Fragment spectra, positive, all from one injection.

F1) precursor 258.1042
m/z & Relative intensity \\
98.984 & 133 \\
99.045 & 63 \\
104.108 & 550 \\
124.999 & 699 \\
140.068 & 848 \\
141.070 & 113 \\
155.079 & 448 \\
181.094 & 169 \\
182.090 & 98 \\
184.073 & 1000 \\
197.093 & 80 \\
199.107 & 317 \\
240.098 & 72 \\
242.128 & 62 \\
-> By mass alone: 104.108 C5H14NO+. Possible markers: 104.108 (choline). No formula scored well. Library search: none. Retention time: 69 s.

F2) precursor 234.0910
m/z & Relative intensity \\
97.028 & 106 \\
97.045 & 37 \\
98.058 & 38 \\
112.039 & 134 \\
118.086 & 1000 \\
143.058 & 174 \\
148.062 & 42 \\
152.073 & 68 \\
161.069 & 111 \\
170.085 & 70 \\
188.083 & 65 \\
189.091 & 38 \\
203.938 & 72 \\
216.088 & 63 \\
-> By mass alone: 118.086 C5H12NO2+. Tentative formulas, best first: C8H16N3O3S+, score 0.26. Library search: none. Retention time: 70 s.

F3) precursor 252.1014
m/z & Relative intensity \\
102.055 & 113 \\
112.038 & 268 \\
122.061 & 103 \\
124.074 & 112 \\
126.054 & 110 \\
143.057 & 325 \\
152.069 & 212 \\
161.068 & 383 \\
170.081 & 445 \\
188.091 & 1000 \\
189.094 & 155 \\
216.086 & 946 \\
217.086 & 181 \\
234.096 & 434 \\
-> By mass alone: 102.055 C4H8NO2+. No formula scored well. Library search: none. Retention time: 68 s.

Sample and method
Species named by the depositors: Colostethus panamansis
Acquired on: maXis
Setting: dorsal skin
Extract: ethyl acetate
Medium: R2A broth
Title: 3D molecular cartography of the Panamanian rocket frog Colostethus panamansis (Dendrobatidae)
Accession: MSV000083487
